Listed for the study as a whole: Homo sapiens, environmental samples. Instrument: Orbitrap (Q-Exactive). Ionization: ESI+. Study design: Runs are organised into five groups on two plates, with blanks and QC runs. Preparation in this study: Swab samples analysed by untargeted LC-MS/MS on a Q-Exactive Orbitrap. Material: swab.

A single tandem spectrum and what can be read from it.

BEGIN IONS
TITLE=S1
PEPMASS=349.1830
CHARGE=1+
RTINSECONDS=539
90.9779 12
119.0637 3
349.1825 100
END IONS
The ion is C14H30NaO8+. Another ion of the same compound would help confirm this.
